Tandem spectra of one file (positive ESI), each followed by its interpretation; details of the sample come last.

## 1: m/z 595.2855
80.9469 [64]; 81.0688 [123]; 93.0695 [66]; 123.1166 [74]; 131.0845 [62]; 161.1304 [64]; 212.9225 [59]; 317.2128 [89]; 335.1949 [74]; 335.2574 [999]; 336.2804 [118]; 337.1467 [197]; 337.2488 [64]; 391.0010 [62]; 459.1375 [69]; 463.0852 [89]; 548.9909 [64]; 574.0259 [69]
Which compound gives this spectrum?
By mass alone: 123.1166 C9H15+, 93.0695 C7H9+. Eluted at 367 s.

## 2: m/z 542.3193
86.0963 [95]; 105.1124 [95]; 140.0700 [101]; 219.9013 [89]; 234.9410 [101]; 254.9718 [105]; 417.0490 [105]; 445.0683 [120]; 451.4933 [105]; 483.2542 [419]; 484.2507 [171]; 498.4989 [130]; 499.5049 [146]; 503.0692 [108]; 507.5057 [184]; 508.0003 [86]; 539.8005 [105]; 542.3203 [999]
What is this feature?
Ion formula probably C26H50NNaO7P+. Another ion of the same compound would help confirm this. Much of the strong signal is not assigned to this ion. Eluted at 419 s.

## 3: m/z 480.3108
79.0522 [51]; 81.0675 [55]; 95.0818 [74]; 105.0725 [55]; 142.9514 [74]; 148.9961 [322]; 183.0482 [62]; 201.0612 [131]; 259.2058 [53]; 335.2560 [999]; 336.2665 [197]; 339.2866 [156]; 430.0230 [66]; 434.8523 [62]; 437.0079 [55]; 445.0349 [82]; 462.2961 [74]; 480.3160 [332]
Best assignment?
Ion formula probably C30H42NO4+. Eluted at 445 s.

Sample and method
Source: Citrus sinensis
Acquired on: maXis 4G
Preparation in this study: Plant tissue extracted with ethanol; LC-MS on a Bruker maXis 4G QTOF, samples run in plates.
Sample metadata: strain: Ruby Red; material: Budwood; hlb disease rating: 4; genotype: rootstock: 897 (Cleo x Flying Dragon Trifoliate); health: Sick
Project: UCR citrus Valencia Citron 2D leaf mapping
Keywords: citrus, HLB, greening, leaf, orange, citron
